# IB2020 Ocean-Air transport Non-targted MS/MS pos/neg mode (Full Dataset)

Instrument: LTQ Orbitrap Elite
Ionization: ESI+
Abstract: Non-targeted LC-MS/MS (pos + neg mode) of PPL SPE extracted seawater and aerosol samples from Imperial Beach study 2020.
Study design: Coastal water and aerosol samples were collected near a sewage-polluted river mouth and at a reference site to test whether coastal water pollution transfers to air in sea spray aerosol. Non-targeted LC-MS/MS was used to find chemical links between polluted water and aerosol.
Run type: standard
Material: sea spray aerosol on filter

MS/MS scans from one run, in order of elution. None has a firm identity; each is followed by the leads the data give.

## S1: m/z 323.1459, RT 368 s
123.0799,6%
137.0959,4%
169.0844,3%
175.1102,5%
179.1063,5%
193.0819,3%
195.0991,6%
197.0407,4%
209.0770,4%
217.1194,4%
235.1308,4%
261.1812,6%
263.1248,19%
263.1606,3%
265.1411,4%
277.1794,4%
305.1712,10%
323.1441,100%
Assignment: Best ion formula, uncertain: C15H24NaO6+. This scan alone may not settle the call. (p = 0.80).
Peaks:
137.0959 C9H13O+
169.0844 C9H13O3+
175.1102 C12H15O+
179.1063 C11H15O2+
193.0819 C9H14NaO3+
195.0991 C9H16NaO3+
197.0407 C7H10NaO5+
209.0770 C9H14NaO4+
217.1194 C12H18NaO2+
263.1248 C13H20NaO4+ (loss of C2H4O2)
323.1441 precursor

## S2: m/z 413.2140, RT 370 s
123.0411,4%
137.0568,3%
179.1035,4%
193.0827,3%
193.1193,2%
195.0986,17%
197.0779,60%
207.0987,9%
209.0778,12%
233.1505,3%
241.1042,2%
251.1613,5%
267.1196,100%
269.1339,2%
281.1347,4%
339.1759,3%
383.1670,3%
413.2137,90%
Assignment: Ion C19H34NaO8+, likely [M+Na]+ of C19H34O8; structure open. (p = 0.87).
Peaks:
123.0411 C5H8NaO2+
179.1035 C9H16NaO2+
195.0986 C9H16NaO3+
197.0779 C8H14NaO4+
207.0987 C10H16NaO3+
209.0778 C9H14NaO4+
251.1613 C13H24NaO3+
267.1196 C12H20NaO5+
281.1347 C13H22NaO5+
413.2137 precursor

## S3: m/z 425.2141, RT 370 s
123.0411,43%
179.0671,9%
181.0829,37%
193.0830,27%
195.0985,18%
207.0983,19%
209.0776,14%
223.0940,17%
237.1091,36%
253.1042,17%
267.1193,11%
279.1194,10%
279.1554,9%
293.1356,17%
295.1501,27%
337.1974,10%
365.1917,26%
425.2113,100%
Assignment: Ion C20H34NaO8+, likely [M+Na]+ of C20H34O8; structure open. (p = 0.90).
Peaks:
123.0411 C5H8NaO2+
179.0671 C8H12NaO3+
181.0829 C8H14NaO3+
193.0830 C9H14NaO3+
195.0985 C9H16NaO3+
207.0983 C10H16NaO3+
209.0776 C9H14NaO4+
237.1091 C11H18NaO4+
267.1193 C12H20NaO5+
279.1194 C13H20NaO5+
279.1554 C14H24NaO4+
293.1356 C14H22NaO5+
295.1501 C14H24NaO5+
365.1917 C18H30NaO6+ (loss of C2H4O2)
425.2113 precursor

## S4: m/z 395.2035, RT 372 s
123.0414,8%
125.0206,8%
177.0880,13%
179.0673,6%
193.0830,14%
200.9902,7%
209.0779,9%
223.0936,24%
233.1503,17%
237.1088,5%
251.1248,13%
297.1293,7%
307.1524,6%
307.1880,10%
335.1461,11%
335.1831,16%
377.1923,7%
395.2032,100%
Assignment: Ion C19H32NaO7+, likely [M+Na]+ of C19H32O7; structure open. (p = 0.78).
Peaks:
123.0414 C5H8NaO2+
125.0206 C4H6NaO3+
177.0880 C9H14NaO2+
179.0673 C8H12NaO3+
193.0830 C9H14NaO3+
209.0779 C9H14NaO4+
223.0936 C10H16NaO4+
233.1503 C13H22NaO2+
237.1088 C11H18NaO4+
251.1248 C12H20NaO4+
297.1293 C13H22NaO6+ (loss of C6H10O)
335.1461 C16H24NaO6+ (loss of C3H8O)
377.1923 C19H30NaO6+ (loss of H2O)
395.2032 precursor

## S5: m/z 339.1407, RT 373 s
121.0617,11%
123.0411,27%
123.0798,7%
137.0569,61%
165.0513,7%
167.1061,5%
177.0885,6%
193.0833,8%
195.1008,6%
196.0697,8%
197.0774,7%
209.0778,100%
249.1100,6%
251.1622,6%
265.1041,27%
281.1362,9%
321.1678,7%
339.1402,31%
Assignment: Ion C15H24NaO7+, likely [M+Na]+ of C15H24O7; structure open. (p = 0.86).
Peaks:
121.0617 C6H10NaO+
123.0411 C5H8NaO2+
137.0569 C6H10NaO2+
165.0513 C7H10NaO3+
167.1061 C10H15O2+
177.0885 C9H14NaO2+
193.0833 C9H14NaO3+
195.1008 C11H15O3+
197.0774 C8H14NaO4+
209.0778 C9H14NaO4+
339.1402 precursor

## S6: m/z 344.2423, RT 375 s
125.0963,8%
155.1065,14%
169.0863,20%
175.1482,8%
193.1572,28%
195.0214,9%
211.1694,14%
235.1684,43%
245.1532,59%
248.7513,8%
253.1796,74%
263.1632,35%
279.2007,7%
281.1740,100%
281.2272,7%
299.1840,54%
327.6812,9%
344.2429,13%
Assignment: Best ion formula, uncertain: C18H34NO5+. (p = 0.90).
Peaks:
125.0963 C8H13O+
155.1065 C9H15O2+
169.0863 C9H13O3+
175.1482 C13H19+
193.1572 C13H21O+
211.1694 C13H23O2+
235.1684 C15H23O2+
245.1532 C16H21O2+ (loss of C2H13NO3)
253.1796 C15H25O3+ (loss of C3H9NO2)
263.1632 C16H23O3+ (loss of C2H11NO2)
281.1740 C16H25O4+ (loss of C2H9NO)
299.1840 C16H27O5+ (loss of C2H7N)
344.2429 precursor

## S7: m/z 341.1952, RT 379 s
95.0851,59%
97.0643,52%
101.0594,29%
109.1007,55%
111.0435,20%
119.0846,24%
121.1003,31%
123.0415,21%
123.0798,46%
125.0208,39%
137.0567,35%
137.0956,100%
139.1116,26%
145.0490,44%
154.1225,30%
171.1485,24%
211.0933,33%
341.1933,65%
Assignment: Best ion formula, uncertain: C18H29O6+. This spectrum alone may not be enough to confirm it. (p = 0.56).
Peaks:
95.0851 C7H11+
97.0643 C6H9O+
101.0594 C5H9O2+
109.1007 C8H13+
111.0435 C6H7O2+
119.0846 C9H11+
121.1003 C9H13+
137.0956 C9H13O+
139.1116 C9H15O+
145.0490 C6H9O4+
341.1933 precursor

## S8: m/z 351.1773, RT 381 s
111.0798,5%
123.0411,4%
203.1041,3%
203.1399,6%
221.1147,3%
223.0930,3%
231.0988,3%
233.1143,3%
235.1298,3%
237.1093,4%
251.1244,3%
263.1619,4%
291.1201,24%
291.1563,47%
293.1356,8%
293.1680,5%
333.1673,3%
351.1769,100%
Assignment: Ion C17H28NaO6+, likely [M+Na]+ of C17H28O6; structure open. (p = 0.71).
Peaks:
111.0798 C7H11O+
123.0411 C5H8NaO2+
203.1041 C11H16NaO2+
203.1399 C12H20NaO+
223.0930 C10H16NaO4+
231.0988 C12H16NaO3+
233.1143 C12H18NaO3+
235.1298 C12H20NaO3+
237.1093 C11H18NaO4+
251.1244 C12H20NaO4+
291.1201 C14H20NaO5+ (loss of C3H8O)
291.1563 C15H24NaO4+ (loss of C2H4O2)
333.1673 C17H26NaO5+ (loss of H2O)
351.1769 precursor

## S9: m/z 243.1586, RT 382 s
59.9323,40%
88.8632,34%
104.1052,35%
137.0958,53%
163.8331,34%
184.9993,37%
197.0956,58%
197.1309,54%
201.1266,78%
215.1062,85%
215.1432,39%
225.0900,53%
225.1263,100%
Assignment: Best ion formula, uncertain: C13H23O4+. This ion alone may not settle the call.

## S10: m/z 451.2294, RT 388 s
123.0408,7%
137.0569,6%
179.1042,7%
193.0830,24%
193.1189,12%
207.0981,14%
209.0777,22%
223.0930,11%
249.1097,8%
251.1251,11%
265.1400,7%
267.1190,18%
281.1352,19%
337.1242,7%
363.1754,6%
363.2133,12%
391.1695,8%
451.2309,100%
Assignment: Best ion formula, uncertain: C22H36NaO8+. (p = 0.65).
Peaks:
123.0408 C5H8NaO2+
137.0569 C6H10NaO2+
179.1042 C9H16NaO2+
193.0830 C9H14NaO3+
193.1189 C10H18NaO2+
207.0981 C10H16NaO3+
209.0777 C9H14NaO4+
223.0930 C10H16NaO4+
265.1400 C13H22NaO4+
267.1190 C12H20NaO5+
337.1242 C15H22NaO7+
363.1754 C18H28NaO6+ (loss of C4H8O2)
391.1695 C19H28NaO7+ (loss of C3H8O)
451.2309 precursor

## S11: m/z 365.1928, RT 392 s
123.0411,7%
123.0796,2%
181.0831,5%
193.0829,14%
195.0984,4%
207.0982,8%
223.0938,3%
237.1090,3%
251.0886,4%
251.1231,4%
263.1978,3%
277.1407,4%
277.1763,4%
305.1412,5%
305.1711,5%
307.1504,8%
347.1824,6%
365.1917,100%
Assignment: Best ion formula, uncertain: C20H29O6+. This scan alone may not settle the call.

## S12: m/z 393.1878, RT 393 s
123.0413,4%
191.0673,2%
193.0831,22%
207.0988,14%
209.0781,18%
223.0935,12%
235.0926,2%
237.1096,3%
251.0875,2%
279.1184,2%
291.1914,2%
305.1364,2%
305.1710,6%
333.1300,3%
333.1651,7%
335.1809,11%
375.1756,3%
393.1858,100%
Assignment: Best ion formula, uncertain: C21H29O7+. This scan alone may not settle the call.

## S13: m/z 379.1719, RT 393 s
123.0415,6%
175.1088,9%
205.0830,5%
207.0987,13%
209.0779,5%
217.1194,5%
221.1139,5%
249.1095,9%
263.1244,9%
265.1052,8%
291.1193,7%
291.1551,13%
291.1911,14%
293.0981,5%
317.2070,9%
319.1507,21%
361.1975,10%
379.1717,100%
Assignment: Best ion formula, uncertain: C20H27O7+. This scan alone may not settle the call.

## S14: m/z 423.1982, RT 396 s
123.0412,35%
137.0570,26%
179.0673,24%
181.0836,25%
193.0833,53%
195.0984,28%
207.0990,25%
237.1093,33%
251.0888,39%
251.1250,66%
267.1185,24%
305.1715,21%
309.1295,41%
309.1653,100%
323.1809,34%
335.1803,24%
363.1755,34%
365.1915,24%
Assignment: Best ion formula, uncertain: C20H32NaO8+. (p = 0.65).
Peaks:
123.0412 C5H8NaO2+
137.0570 C6H10NaO2+
179.0673 C8H12NaO3+
181.0836 C8H14NaO3+
193.0833 C9H14NaO3+
195.0984 C9H16NaO3+
207.0990 C10H16NaO3+
237.1093 C11H18NaO4+
267.1185 C12H20NaO5+
309.1295 C14H22NaO6+
309.1653 C15H26NaO5+
323.1809 C16H28NaO5+
335.1803 C17H28NaO5+ (loss of C3H4O3)
363.1755 C18H28NaO6+ (loss of C2H4O2)
365.1915 C18H30NaO6+ (loss of C2H2O2)

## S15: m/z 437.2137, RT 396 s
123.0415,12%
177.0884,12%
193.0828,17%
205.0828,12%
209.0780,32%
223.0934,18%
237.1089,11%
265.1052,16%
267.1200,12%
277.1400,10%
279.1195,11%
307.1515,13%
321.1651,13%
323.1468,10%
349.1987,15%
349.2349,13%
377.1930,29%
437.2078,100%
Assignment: Tentative formulas, best first: C21H34NaO8+ 0.54. The first would be C21H34O8 as [M+Na]+. Under C21H34NaO8+: assigned ions: 321.1651 C16H26NaO5+, 277.1400 C14H22NaO4+, 237.1089 C11H18NaO4+, 223.0934 C10H16NaO4+, 209.0780 C9H14NaO4+, 205.0828 C10H14NaO3+, 193.0828 C9H14NaO3+, 177.0884 C9H14NaO2+, 123.0415 C5H8NaO2+. Losses from the precursor: C2H4O2 to 377.1930.
